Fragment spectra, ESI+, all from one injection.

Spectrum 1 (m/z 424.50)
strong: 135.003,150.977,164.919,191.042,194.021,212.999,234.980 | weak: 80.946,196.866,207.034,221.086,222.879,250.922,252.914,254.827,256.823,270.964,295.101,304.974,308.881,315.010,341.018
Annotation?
Reads as siloxane background ion. A better scan would help confirm this. Confidence 0.93. RT 2.2 min.

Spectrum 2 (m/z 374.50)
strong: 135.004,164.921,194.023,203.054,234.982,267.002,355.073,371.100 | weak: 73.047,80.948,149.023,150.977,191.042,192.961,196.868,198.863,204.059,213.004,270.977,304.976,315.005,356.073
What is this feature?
Reads as siloxane background ion. A better scan would help confirm this. Confidence 0.93. RT 2.2 min.

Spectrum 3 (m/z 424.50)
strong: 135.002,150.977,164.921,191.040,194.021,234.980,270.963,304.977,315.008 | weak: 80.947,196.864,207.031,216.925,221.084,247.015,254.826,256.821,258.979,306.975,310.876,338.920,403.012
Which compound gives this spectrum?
Reads as siloxane background ion. A better scan would help confirm this. Confidence 0.93. RT 2.2 min.

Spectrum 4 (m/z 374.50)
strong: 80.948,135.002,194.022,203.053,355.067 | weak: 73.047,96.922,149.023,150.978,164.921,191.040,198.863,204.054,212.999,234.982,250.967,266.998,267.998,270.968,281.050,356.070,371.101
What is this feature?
Reads as siloxane background ion. A better scan would help confirm this. Confidence 0.93. RT 2.2 min.

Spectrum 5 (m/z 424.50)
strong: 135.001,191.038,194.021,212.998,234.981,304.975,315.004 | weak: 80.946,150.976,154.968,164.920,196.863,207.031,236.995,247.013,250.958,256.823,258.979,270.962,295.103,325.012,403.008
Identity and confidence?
Reads as siloxane background ion. A better scan would help confirm this. Confidence 0.93. RT 2.1 min.

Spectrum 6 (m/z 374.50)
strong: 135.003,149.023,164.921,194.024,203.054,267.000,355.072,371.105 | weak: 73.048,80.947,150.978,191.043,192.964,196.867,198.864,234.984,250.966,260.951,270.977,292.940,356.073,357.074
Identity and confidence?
Reads as siloxane background ion. A better scan would help confirm this. Confidence 0.93. RT 2.2 min.

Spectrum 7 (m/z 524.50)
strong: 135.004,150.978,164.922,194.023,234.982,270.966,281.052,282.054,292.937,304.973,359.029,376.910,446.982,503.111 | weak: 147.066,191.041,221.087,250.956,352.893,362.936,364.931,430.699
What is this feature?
Reads as siloxane background ion. A better scan would help confirm this. Confidence 0.93. RT 2.2 min.

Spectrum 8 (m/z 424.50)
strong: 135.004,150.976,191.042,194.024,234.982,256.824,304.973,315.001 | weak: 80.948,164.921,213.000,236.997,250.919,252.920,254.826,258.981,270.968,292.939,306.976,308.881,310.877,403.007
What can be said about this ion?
Reads as siloxane background ion. A better scan would help confirm this. Confidence 0.93. RT 2.2 min.

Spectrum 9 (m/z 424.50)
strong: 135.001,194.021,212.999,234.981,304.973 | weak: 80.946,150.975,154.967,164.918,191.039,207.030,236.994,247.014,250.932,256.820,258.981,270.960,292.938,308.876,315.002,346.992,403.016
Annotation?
Reads as siloxane background ion. A better scan would help confirm this. Confidence 0.93. RT 2.1 min.

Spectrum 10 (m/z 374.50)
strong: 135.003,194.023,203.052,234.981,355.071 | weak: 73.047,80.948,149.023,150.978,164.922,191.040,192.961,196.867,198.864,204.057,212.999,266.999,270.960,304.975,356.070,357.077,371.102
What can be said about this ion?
Reads as siloxane background ion. A better scan would help confirm this. Confidence 0.93. RT 2.1 min.

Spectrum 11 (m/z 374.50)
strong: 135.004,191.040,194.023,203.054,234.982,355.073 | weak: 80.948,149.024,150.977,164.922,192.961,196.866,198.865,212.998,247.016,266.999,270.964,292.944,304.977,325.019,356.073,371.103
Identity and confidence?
Reads as siloxane background ion. A better scan would help confirm this. Confidence 0.93. RT 2.1 min.

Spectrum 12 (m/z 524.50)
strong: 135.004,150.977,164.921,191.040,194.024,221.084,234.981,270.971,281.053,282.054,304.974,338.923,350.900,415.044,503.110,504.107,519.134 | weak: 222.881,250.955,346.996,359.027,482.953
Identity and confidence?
Reads as siloxane background ion. A better scan would help confirm this. Confidence 0.93. RT 2.2 min.

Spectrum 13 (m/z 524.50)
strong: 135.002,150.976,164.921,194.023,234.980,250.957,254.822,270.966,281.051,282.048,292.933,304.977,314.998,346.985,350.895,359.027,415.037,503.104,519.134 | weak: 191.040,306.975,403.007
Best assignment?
Reads as siloxane background ion. A better scan would help confirm this. Confidence 0.93. RT 2.2 min.

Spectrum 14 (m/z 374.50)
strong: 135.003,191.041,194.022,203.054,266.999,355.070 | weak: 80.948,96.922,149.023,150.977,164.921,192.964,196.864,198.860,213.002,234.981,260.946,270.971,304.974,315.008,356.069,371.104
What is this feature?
Reads as siloxane background ion. A better scan would help confirm this. Confidence 0.93. RT 2.2 min.

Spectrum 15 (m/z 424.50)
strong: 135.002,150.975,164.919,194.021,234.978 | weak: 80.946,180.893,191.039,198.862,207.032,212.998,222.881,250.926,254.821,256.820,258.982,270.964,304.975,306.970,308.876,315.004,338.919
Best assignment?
Reads as siloxane background ion. A better scan would help confirm this. Confidence 0.93. RT 2.2 min.

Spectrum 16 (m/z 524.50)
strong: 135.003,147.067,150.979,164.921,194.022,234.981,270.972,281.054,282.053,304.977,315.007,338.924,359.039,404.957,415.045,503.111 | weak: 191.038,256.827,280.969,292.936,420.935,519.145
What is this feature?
Reads as siloxane background ion. A better scan would help confirm this. Confidence 0.93. RT 2.2 min.

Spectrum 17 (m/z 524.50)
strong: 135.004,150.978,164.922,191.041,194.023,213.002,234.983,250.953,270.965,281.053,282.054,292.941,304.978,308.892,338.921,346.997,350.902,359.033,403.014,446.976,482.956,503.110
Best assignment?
Reads as siloxane background ion. A better scan would help confirm this. Confidence 0.93. RT 2.1 min.

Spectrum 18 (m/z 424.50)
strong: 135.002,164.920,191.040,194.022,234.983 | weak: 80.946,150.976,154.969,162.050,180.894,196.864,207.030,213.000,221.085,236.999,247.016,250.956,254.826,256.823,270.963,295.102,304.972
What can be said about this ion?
Reads as siloxane background ion. A better scan would help confirm this. Confidence 0.93. RT 2.2 min.

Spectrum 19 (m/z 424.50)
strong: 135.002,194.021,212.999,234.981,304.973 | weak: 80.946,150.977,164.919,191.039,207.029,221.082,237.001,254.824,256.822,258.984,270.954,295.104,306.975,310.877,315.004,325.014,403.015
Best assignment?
Reads as siloxane background ion. A better scan would help confirm this. Confidence 0.93. RT 2.1 min.

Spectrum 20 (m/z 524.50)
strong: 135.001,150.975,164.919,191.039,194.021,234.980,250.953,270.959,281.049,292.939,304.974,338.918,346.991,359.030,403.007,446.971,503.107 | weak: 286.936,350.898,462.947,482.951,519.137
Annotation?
Reads as siloxane background ion. A better scan would help confirm this. Confidence 0.93. RT 2.1 min.

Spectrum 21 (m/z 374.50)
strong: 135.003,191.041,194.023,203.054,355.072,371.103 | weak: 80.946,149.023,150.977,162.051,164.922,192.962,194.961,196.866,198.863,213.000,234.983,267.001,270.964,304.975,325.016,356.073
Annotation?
Reads as siloxane background ion. A better scan would help confirm this. Confidence 0.93. RT 2.2 min.

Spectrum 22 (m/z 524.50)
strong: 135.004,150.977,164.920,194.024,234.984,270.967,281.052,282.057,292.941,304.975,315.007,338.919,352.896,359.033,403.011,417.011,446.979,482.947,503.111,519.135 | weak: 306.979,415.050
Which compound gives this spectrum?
Reads as siloxane background ion. A better scan would help confirm this. Confidence 0.93. RT 2.1 min.

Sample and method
Species: Homo sapiens
Acquired on: TripleTOF 5600+
This injection: material: serum; method: SWATH positive mode; clinical group: NASH with hepatocellular carcinoma
Dataset: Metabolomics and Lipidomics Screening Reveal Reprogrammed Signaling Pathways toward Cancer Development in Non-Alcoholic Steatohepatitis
